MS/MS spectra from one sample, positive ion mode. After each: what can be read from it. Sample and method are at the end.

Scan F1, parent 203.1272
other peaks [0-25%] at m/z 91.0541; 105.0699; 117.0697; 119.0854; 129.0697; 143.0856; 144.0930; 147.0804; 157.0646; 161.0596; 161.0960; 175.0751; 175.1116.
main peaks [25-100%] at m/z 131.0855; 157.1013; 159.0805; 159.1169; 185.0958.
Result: The ion is C10H19O4+. This ion alone may not settle the call. Much of the strong signal is not assigned to this ion. Elutes at 182 s.

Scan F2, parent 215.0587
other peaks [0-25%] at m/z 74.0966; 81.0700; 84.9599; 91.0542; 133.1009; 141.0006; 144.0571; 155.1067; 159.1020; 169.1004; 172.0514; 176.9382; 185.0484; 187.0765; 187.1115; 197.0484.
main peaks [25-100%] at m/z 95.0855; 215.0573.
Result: Neutral losses: H2O to 197.0484. Small ions: 95.0855 C7H11+, 91.0542 C7H7+, 81.0700 C6H9+. Formula: undetermined. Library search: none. Elutes at 170 s.

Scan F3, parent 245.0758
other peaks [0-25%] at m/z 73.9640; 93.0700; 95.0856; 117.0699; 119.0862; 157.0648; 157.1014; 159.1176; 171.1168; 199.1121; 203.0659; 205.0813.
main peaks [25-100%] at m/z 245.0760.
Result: Neutral losses: C2H2O to 203.0659. Small ions: 157.1014 C12H13+, 117.0699 C9H9+, 93.0700 C7H9+. Tentative formulas, best first: C9H13N2O6+ (score 0.14, explains 50%). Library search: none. Elutes at 167 s.

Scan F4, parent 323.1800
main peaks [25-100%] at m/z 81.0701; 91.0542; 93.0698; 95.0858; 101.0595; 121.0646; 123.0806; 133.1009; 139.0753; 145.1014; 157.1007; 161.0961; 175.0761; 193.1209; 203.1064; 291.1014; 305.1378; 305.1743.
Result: Small ions: 157.1007 C12H13+, 145.1014 C11H13+, 139.0753 C8H11O2+, 133.1009 C10H13+, 123.0806 C8H11O+, 121.0646 C8H9O+, 101.0595 C5H9O2+, 95.0858 C7H11+, 93.0698 C7H9+, 91.0542 C7H7+, 81.0701 C6H9+. Often a marker: 91.0542 (benzyl or tropylium); isomers are possible. Formula: undetermined. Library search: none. Elutes at 177 s.

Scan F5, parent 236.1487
other peaks [0-25%] at m/z 81.0701 [C6H9+]; 91.0543 [C7H7+]; 123.0809 [C8H11O+]; 131.0856; 189.1285; 219.1017.
main peaks [25-100%] at m/z 79.0544 [C6H7+]; 93.0699 [C7H9+]; 95.0491 [C6H7O+]; 105.0699 [C8H9+]; 107.0492 [C7H7O+]; 109.0649 [C7H9O+]; 121.0649 [C8H9O+]; 135.0804 [C9H11O+]; 177.0913; 191.1061; 217.1230; 219.1507.
Result: Ion formula probably C10H22NO5+. Elutes at 179 s.

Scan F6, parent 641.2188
other peaks [0-25%] at m/z 223.2706; 235.0647; 641.2196 [C31H38NaO13+ precursor].
main peaks [25-100%] at m/z 175.0364 [C8H8NaO3+]; 205.0471 [C9H10NaO4+].
Result: Ion formula probably C31H38NaO13+. This scan alone may not settle the call. Elutes at 179 s.

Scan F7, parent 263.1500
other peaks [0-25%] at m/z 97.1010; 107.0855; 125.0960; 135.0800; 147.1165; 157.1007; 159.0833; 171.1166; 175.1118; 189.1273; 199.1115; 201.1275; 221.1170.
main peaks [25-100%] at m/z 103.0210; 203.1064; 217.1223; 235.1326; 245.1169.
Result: Small ions: 171.1166 C13H15+, 157.1007 C12H13+, 147.1165 C11H15+, 125.0960 C8H13O+, 107.0855 C8H11+, 97.1010 C7H13+. Formula: undetermined. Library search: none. Elutes at 188 s.

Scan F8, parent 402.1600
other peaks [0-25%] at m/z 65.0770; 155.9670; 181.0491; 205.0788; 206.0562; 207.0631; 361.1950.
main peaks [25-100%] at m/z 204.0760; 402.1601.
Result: Ion formula probably C20H26NaO7+. The selected precursor is its M+1 isotope peak. Elutes at 183 s.

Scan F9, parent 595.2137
other peaks [0-25%] at m/z 56.9943 [H2NaO2+]; 82.1033; 85.9641; 117.8552; 151.8869; 159.0415 [C8H8NaO2+]; 202.0616; 219.7646; 317.0719; 578.4692.
main peaks [25-100%] at m/z 175.0365 [C8H8NaO3+]; 595.2153 [C30H36NaO11+ precursor].
Result: Ion C30H36NaO11+, likely [M+Na]+ of C30H36O11; structure open. This scan alone may not settle the call. Elutes at 186 s.
Structure candidates for C30H36O11 [M+Na]+, most likely first: COc1cc(C(O)C(CO)Oc2ccc(C(O)C(CO)Oc3ccc(C=CCO)cc3OC)cc2OC)ccc1O (in silico), p=0.12; COc1cc(C(O)C(CO)Oc2c(OC)cc(C3Oc4c(O)cc(CCCO)cc4C3CO)cc2OC)ccc1O (in silico), p=0.06; COc1cc(C(O)C(CO)Oc2ccc(C3OC(c4ccc(O)c(OC)c4)C(CO)C3CO)cc2OC)ccc1O, p=0.03; COc1ccc(C(O)C(CO)Oc2c(OC)cc(C3Oc4c(O)cc(CCCO)cc4C3CO)cc2OC)cc1O, p=0.03; not listed, p=0.76

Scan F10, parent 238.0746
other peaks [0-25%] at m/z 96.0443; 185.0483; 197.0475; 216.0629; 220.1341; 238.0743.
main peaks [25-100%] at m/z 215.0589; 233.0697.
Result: Reads as metal adduct ion. Elutes at 169 s.

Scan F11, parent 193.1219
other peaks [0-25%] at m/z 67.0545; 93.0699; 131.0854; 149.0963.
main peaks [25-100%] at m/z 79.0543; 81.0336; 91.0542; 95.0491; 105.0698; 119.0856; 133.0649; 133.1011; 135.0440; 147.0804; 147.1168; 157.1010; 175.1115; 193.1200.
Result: Neutral losses: H2O to 175.1115, 2 H2O to 157.1010, CH2O2 to 147.1168, C2H4O2 to 133.1011. Small ions: 149.0963 C10H13O+, 147.1168 C11H15+, 133.1011 C10H13+, 131.0854 C10H11+, 119.0856 C9H11+, 105.0698 C8H9+, 95.0491 C6H7O+, 93.0699 C7H9+, 91.0542 C7H7+, 81.0336 C5H5O+, 79.0543 C6H7+, 67.0545 C5H7+. Often a marker: 91.0542 (benzyl or tropylium); isomers are possible. Formula: undetermined. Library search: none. Elutes at 177 s.

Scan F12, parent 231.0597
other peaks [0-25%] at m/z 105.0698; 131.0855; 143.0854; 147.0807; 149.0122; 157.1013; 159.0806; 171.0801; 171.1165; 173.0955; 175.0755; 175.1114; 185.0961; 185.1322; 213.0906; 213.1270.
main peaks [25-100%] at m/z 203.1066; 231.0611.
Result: Small ions: 143.0854 C11H11+, 131.0855 C10H11+, 105.0698 C8H9+. Formula: undetermined. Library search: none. Elutes at 182 s.

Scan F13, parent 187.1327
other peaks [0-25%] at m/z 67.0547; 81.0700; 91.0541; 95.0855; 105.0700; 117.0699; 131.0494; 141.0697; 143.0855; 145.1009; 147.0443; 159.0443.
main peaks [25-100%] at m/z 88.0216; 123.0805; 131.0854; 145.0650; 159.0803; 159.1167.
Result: Ion formula probably C10H19O3+. This ion alone may not settle the call. Elutes at 174 s.

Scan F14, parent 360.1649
other peaks [0-25%] at m/z 105.0701 [C8H9+]; 107.0490 [C7H7O+]; 133.0654 [C9H9O+]; 137.0595 [C8H9O2+]; 151.0759 [C9H11O2+]; 167.0700 [C9H11O3+]; 187.1118 [C13H15O+]; 205.1216 [C13H17O2+]; 261.1140.
main peaks [25-100%] at m/z 60.0448; 179.0701 [C10H11O3+]; 181.0496 [C9H9O4+]; 181.0859 [C10H13O3+]; 207.0654; 215.1065 [C14H15O2+]; 251.1283 [C14H19O4+]; 279.1224 [C15H19O5+ loss of CH7NO3]; 297.1317.
Result: The ion is C16H26NO8+. Class: Carboxylic acids and derivatives. This scan alone may not settle the call. Elutes at 178 s.

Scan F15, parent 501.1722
other peaks [0-25%] at m/z 94.9522; 213.9060; 304.0893; 315.0757; 459.2564; 463.1965.
main peaks [25-100%] at m/z 205.0468 [C9H10NaO4+]; 501.1731 [C24H30NaO10+ precursor].
Result: Ion formula probably C24H30NaO10+. Elutes at 181 s.

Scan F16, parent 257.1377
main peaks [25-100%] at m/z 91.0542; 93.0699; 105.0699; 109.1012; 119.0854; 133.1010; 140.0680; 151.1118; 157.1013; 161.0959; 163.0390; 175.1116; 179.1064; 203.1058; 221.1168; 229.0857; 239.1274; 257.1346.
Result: Neutral losses: H2O to 239.1274, 2 H2O to 221.1168, 3 H2O to 203.1058. Small ions: 157.1013 C12H13+, 151.1118 C10H15O+, 133.1010 C10H13+, 119.0854 C9H11+, 109.1012 C8H13+, 105.0699 C8H9+, 93.0699 C7H9+, 91.0542 C7H7+. Often a marker: 91.0542 (benzyl or tropylium); isomers are possible. Formula: undetermined. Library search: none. Elutes at 183 s.

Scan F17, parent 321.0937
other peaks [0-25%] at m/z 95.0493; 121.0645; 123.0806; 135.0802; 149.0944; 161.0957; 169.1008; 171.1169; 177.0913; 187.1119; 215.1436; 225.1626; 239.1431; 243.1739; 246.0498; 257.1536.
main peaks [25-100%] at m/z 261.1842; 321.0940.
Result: Small ions: 169.1008 C13H13+, 135.0802 C9H11O+, 123.0806 C8H11O+, 95.0493 C6H7O+. Formula: undetermined. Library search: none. Elutes at 171 s.

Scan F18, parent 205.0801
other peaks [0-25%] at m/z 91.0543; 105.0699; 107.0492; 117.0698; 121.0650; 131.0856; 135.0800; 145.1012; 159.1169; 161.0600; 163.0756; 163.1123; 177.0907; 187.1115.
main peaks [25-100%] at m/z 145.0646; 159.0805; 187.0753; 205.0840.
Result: Small ions: 145.1012 C11H13+, 131.0856 C10H11+, 117.0698 C9H9+, 105.0699 C8H9+, 91.0543 C7H7+. Often a marker: 91.0543 (benzyl or tropylium); isomers are possible. Formula: undetermined. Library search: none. Elutes at 168 s.

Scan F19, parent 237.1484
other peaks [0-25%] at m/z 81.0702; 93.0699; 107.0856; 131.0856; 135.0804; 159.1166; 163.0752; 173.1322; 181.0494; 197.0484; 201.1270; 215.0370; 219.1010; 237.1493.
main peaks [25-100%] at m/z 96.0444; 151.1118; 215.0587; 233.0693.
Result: Ion formula probably C14H21O3+. Elutes at 167 s.

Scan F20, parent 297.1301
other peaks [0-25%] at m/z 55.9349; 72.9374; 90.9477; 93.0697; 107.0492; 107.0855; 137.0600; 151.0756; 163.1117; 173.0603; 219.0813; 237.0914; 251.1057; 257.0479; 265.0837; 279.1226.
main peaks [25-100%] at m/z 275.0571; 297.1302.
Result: Small ions: 107.0855 C8H11+, 107.0492 C7H7O+, 93.0697 C7H9+. Formula: undetermined. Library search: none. Elutes at 181 s.

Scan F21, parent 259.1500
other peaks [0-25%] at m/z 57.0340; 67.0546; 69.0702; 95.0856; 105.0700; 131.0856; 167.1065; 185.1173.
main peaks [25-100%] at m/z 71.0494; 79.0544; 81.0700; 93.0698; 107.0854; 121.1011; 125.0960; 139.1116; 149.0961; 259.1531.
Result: Small ions: 131.0856 C10H11+, 121.1011 C9H13+, 107.0854 C8H11+, 105.0700 C8H9+, 95.0856 C7H11+, 93.0698 C7H9+, 81.0700 C6H9+, 79.0544 C6H7+, 69.0702 C5H9+, 67.0546 C5H7+, 57.0340 C3H5O+. Formula: undetermined. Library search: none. Elutes at 175 s.

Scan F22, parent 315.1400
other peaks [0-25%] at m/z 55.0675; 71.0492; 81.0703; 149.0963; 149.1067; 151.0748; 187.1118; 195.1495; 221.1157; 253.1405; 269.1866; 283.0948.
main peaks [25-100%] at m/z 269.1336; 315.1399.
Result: Small ions: 149.0963 C10H13O+, 81.0703 C6H9+, 71.0492 C4H7O+. Formula: undetermined. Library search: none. Elutes at 174 s.

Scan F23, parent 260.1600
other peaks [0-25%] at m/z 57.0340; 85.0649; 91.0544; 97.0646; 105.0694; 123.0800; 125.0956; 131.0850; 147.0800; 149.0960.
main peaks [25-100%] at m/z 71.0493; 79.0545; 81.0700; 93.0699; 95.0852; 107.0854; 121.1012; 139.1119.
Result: Small ions: 125.0956 C8H13O+, 123.0800 C8H11O+, 107.0854 C8H11+, 105.0694 C8H9+, 97.0646 C6H9O+, 95.0852 C7H11+, 93.0699 C7H9+, 85.0649 C5H9O+, 81.0700 C6H9+, 79.0545 C6H7+, 71.0493 C4H7O+. Formula: undetermined. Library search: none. Elutes at 174 s.

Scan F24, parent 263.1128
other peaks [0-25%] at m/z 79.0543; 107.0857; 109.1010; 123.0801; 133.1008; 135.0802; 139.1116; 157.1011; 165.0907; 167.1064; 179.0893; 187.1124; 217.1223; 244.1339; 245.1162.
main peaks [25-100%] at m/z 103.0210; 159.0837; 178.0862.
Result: Small ions: 123.0801 C8H11O+. Formula: undetermined. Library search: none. Elutes at 183 s.

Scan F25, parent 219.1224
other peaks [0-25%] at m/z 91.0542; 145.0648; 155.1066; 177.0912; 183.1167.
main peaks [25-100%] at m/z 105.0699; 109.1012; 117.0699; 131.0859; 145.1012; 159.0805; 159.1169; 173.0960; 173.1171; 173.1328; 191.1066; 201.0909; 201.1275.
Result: Ion formula probably C10H19O5+. This scan alone may not settle the call. Elutes at 179 s.

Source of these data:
Acquired on: Q Exactive
Preparation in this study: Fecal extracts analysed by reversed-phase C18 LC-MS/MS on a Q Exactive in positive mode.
Sample metadata: run type: medium control
Dataset: ONR Primary - Rat - fecal
Tags: ONR, Stool, metabolomics, sleep, GNPS
